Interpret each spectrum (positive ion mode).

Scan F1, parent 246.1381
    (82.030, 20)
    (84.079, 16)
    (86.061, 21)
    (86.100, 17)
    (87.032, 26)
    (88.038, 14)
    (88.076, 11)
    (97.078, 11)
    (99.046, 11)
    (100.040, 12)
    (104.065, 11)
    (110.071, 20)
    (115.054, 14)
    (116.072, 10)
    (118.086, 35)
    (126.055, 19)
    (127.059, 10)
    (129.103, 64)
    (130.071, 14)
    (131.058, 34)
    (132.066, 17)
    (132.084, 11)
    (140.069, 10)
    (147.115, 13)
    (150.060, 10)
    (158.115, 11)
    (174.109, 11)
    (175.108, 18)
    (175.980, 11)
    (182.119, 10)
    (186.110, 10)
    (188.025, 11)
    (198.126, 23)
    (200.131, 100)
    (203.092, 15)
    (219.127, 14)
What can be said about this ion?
Low-mass fragments fit 110.071 C5H8N3+, 88.076 C4H10NO+, 86.061 C4H8NO+. Formula: undetermined. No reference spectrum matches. Retention time: 59 s.

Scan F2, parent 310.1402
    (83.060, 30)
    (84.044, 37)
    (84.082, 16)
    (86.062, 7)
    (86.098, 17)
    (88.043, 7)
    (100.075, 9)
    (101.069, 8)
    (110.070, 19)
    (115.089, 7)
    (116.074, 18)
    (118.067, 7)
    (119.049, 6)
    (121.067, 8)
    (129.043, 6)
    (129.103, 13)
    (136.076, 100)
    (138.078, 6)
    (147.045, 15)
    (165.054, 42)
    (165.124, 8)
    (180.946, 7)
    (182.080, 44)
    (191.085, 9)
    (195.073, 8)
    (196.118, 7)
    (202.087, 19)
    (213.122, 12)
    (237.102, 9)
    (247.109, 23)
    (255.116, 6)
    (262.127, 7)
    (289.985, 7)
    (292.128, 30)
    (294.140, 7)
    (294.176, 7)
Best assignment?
Ion C14H20N3O5+, likely [M+H]+ of C14H19N3O5; structure open. Likely class: Carboxylic acids and derivatives. Estimated probability 0.82. Retention time: 64 s.
Annotated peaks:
- 247.109: C13H15N2O3+ (loss of CH5NO2)
- 202.087: C12H12NO2+
- 165.054: C7H7N3O2+•
- 147.045: C9H7O2+
- 136.076: C8H10NO+
- 129.103: C6H13N2O+
- 119.049: C8H7O+
- 118.067: C8H8N+
- 100.075: C5H10NO+
- 84.044: C4H6NO+
- 83.060: C4H7N2+
Ranked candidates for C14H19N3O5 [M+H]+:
- Gln-Tyr, NC(=O)CCC(N)C(=O)NC(Cc1ccc(O)cc1)C(=O)O: 0.23
- tyrosylglutamine, NC(=O)CCC(NC(=O)C(N)Cc1ccc(O)cc1)C(=O)O: 0.06
- other: 0.71

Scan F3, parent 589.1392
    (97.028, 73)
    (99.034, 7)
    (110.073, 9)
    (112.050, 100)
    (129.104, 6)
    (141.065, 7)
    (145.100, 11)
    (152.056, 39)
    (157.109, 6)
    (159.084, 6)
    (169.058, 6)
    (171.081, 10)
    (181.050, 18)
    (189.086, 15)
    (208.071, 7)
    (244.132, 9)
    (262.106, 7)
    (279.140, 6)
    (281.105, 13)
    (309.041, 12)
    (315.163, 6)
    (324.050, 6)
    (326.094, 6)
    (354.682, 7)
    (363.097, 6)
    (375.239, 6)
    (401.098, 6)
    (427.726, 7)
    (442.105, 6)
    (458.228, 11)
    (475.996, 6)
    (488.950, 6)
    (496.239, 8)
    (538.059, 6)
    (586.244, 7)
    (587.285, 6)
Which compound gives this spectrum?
Tentatively Nc1ccn(C2OC(COP(=O)(O)OC3C(CO)OC(n4cnc5c(=O)[nH]c(N)nc54)C3O)C(O)C2O)c(=O)n1 or a related isomer (C19H25N8O12P, [M+H]+). Likely class: Pyrimidine nucleotides. Estimated probability 0.50. Retention time: 65 s.
Annotated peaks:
- 171.081: C12H11O+
- 157.109: C6H13N4O+
- 112.050: C4H6N3O+
- 97.028: C3H3N3O+•
Ranked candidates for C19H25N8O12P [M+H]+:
- Nc1ccn(C2OC(COP(=O)(O)OC3C(CO)OC(n4cnc5c(=O)[nH]c(N)nc54)C3O)C(O)C2O)c(=O)n1: 0.34
- Nc1ccn(C2OC(COP(=O)(O)OC3C(O)C(CO)OC3n3cnc4c(=O)[nH]c(N)nc43)C(O)C2O)c(=O)n1: 0.17
- Nc1ccn(C2OC(CO)C(OP(=O)(O)OCC3OC(n4cnc5c(=O)[nH]c(N)nc54)C(O)C3O)C2O)c(=O)n1: 0.11
- N=c1ccn(C2OC(CO)C(O)C2OP(=O)(O)OCC2OC(n3cnc4c(O)nc(=N)[nH]c43)C(O)C2O)c(O)n1: 0.03
- Nc1ccn(C2OC(COP(=O)(O)OCC3OC(n4cnc5c(=O)[nH]c(N)nc54)C(O)C3O)C(O)C2O)c(=O)n1: 0.03
- other: 0.32

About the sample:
Species: Prevotella nigrescens
Instrument: maXis
Preparation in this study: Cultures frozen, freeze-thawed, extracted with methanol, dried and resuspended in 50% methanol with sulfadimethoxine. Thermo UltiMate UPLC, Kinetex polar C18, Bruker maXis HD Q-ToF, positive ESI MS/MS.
Extract: methanol
Strain: Prevotella nigrescens CC14M
Material: bacterial culture
Method: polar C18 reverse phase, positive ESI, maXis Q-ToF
Time: 72 h anaerobic incubation
Medium: fecal culture medium with bile salts
Study: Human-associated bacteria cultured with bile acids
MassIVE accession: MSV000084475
